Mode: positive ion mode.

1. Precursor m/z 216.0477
strong (>30%): 201.0234 [C11H7NOS+•] 216.0470 [precursor]
medium (5-30%): 95.0566 145.0085 154.8865 161.0395 171.0291 176.9358 188.0523 [C11H10NS+ (loss of CO)] 188.1259 189.0373 [C11H9OS+ (loss of HCN)] 198.0378 [C12H8NS+ (loss of H2O)] 202.0287
weak (<5%): 129.0709 [C10H9+ (loss of C2HNOS)] 138.0002 [C6H4NOS+ (loss of C6H6)] 147.0178 172.9849 178.9326
Interpretation: C12H10NOS+; most likely C12H9NOS as [M+H]+. No structure assigned. A better scan would help confirm this. (p = 0.92). Retention 257 s.

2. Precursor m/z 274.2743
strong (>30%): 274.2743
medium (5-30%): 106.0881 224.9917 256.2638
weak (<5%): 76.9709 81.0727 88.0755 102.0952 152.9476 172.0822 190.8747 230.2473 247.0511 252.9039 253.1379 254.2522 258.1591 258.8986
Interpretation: Composition C16H36NO2+; not identified further. Retention 258 s.

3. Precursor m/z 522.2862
strong (>30%): 148.0044 [C2H7NNaO3S+] 397.2681 486.2630 504.2791 [C26H43NNaO5S+ (loss of H2O)]
medium (5-30%): 149.9998 157.0199 181.2167 191.1403 [C11H20NaO+] 258.9401 262.9181 286.2062 292.0120 298.9098 346.8431 420.1991 438.8200 487.2672 505.2826
Interpretation: [M+Na]+ of C26H45NO6S; a weak lead is Taurodeoxycholic acid, CC(CCC(=O)NCCS(=O)(=O)O)C1CCC2C3CCC4CC(O)CCC4(C)C3CC(O)C12C or something close to it. Likely class: Steroids and steroid derivatives. (p = 0.56). Retention 281 s.
Chance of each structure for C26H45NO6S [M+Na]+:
- Taurodeoxycholic acid, CC(CCC(=O)NCCS(=O)(=O)O)C1CCC2C3CCC4CC(O)CCC4(C)C3CC(O)C12C: 0.26
- not listed: 0.74

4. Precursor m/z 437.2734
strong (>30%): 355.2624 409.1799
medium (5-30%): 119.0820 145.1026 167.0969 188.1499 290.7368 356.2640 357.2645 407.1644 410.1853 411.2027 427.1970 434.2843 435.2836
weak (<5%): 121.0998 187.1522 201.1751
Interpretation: Best ion formula, uncertain: C25H41O4S+. A better scan would help confirm this. Much of the strong signal is not assigned to this ion. Retention 291 s.

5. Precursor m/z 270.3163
strong (>30%): 270.3152 [precursor]
medium (5-30%): 184.2057 [C12H26N+ (loss of C6H14)] 186.2214 [C12H28N+ (loss of C6H12)]
weak (<5%): 81.0700 84.0463 85.1039 102.1278 [C6H16N+] 123.0776 134.1046 134.9273 149.1069 157.0435 166.8806 178.9371 187.2263 197.0807 199.2222 218.9501
Interpretation: Composition C18H40N+; not identified further. Likely class: Organonitrogen compounds. A better scan would help confirm this. (p = 0.97). Retention 320 s.

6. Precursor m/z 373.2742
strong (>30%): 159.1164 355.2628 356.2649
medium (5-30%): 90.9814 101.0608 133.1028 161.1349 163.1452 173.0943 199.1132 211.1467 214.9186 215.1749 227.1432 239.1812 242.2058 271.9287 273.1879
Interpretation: Composition C24H37O3+; not identified further. Much of the strong signal is not assigned to this ion. Retention 334 s.

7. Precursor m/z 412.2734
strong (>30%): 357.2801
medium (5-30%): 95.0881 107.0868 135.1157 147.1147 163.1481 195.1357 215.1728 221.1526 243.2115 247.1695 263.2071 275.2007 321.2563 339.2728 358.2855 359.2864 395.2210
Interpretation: Small ions: 163.1481 C12H19+. Retention 353 s.

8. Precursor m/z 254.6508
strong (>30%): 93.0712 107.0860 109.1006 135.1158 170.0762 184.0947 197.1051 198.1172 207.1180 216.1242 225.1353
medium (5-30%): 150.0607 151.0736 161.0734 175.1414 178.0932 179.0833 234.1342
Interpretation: No annotation. Retention 356 s.

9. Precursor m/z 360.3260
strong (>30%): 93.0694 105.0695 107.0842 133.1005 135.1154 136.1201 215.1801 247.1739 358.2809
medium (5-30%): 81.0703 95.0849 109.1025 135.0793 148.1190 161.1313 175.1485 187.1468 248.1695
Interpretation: Best ion formula, uncertain: C24H42NO+. A better scan would help confirm this. Much of the strong signal is not assigned to this ion. Retention 359 s.

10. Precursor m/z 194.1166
strong (>30%): 135.0441 [C8H7O2+ (loss of C3H9N)]
medium (5-30%): 107.0532 108.0506 118.0614 120.0860 155.0881 164.1046 186.9317 194.1165 [precursor]
weak (<5%): 162.8978
Interpretation: Best ion formula, uncertain: C11H16NO2+. A better scan would help confirm this. (p = 0.76). Retention 360 s.
Chance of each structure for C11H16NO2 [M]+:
- (4-carboxyphenyl)methyl-trimethylazanium, C[N+](C)(C)Cc1ccc(C(=O)O)cc1: 0.10
- not listed: 0.90

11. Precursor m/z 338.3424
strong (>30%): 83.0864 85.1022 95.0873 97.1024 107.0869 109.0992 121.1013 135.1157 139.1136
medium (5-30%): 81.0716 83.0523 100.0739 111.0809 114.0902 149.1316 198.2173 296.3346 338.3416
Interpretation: Composition C22H44NO+; not identified further. Retention 364 s.

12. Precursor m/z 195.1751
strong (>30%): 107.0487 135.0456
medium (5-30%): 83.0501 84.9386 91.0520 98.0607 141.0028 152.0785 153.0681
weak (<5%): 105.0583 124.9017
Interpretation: Composition C13H23O+; not identified further. A better scan would help confirm this. Much of the strong signal is not assigned to this ion. Retention 366 s.

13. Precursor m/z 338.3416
strong (>30%): 81.0703 [C6H9+] 83.0843 93.0695 [C7H9+] 95.0859 [C7H11+] 97.1006 [C7H13+] 100.0749 [C5H10NO+] 111.0808 [C7H11O+] 114.0923 [C6H12NO+] 135.1172 [C10H15+]
medium (5-30%): 85.0999 97.0638 107.0849 [C8H11+] 109.1000 111.1171 [C8H15+] 128.1077 [C7H14NO+] 149.1341 321.3189 338.3405 [precursor]
Interpretation: Composition C22H44NO+; not identified further. Likely class: Fatty Acyls. (p = 1.00). Retention 369 s.

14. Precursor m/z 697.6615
strong (>30%): 360.3250
medium (5-30%): 97.0277 [C5H5O2+] 164.9274 184.0753 200.9478 202.9951 226.9501 292.8726 296.8913 324.8866 361.3263 365.1318 424.9154 428.8587 437.2108 480.0072 492.1416 516.8496
Interpretation: Best ion formula, uncertain: C44H86N2NaO2+. A better scan would help confirm this. (p = 0.88). Retention 372 s.

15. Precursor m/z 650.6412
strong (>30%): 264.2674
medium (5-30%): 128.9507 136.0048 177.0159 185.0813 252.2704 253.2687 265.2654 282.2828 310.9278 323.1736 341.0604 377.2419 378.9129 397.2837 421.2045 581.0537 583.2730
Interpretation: Best ion formula, uncertain: C42H84NO3+. A better scan would help confirm this. Much of the strong signal is not assigned to this ion. Retention 382 s.

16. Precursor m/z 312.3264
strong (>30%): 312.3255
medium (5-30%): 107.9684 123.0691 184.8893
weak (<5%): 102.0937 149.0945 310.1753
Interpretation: Best ion formula, uncertain: C20H42NO+. A better scan would help confirm this. Retention 383 s.

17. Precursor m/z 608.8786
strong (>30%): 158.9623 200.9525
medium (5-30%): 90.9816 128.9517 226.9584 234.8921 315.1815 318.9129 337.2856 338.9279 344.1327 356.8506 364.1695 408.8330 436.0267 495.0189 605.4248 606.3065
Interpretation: Likely inorganic or metal-containing ion. (p = 0.65). Retention 384 s.

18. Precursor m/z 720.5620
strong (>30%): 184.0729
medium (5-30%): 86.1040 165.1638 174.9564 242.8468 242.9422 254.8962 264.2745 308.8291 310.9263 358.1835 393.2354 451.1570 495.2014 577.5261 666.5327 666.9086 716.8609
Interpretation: Precursor loses 3 H2O to 666.5327. Small ions: 165.1638 C12H21+. Retention 385 s.

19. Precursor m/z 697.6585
strong (>30%): 360.3253 361.3300
medium (5-30%): 129.0525 158.9667 184.0738 200.9492 218.9095 226.9539 230.9490 315.1911 321.1876 362.3361 365.1312 368.3900 [C24H50NO+] 425.1156 444.8484 560.4926 634.3384
Interpretation: Composition C44H86N2NaO2+; not identified further. A better scan would help confirm this. (p = 0.97). Retention 387 s.

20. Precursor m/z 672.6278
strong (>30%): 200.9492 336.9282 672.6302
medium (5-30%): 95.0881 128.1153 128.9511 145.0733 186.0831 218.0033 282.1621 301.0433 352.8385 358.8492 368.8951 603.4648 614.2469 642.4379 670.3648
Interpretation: Composition C42H83NNaO3+; not identified further. This ion alone may not settle the call. Much of the strong signal is not assigned to this ion. Retention 395 s.

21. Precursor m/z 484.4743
strong (>30%): 228.2330 [C14H30NO+] 229.2391 255.2349 283.2620 [C18H35O2+] 484.4710 [precursor]
medium (5-30%): 88.0740 89.0808 123.0420 145.0275 201.8484 215.0657 246.2390 256.2666 279.1843 283.3096 284.2605 [C17H34NO2+] 346.2441 437.2665
Interpretation: Composition C30H62NO3+; not identified further. A better scan would help confirm this. (p = 0.93). Retention 396 s.

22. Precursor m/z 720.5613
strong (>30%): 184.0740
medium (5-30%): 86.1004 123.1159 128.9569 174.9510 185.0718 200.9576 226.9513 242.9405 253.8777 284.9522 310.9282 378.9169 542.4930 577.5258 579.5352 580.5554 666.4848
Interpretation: Unassigned. Retention 398 s.

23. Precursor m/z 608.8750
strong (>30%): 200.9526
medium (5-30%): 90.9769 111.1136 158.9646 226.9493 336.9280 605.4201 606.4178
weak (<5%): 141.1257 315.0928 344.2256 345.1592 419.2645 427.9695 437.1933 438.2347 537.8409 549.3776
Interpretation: Likely inorganic or metal-containing ion. (p = 0.80). Retention 401 s.

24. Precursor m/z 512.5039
strong (>30%): 256.2641 [C16H34NO+] 283.2634 [C18H35O2+] 512.5058 [precursor]
medium (5-30%): 88.0747 102.0925 257.2665 274.2727 284.2664
weak (<5%): 184.8919 228.2374 257.2378 275.2783 311.2883
Interpretation: Composition C32H66NO3+; not identified further. A better scan would help confirm this. (p = 0.94). Retention 402 s.

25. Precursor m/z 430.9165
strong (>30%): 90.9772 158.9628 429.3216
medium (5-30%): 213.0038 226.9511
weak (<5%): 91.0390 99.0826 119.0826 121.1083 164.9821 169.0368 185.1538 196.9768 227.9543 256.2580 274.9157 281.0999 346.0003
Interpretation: Likely inorganic or metal-containing ion. A better scan would help confirm this. (p = 0.67). Retention 404 s.

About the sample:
Instrument: maXis
Medium: fecal culture medium with bile salts
Time: 72 h anaerobic incubation
Method: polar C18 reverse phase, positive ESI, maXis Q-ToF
Extract: methanol
Run type: medium control
Strain: Prevotella melaninogenica D18
Data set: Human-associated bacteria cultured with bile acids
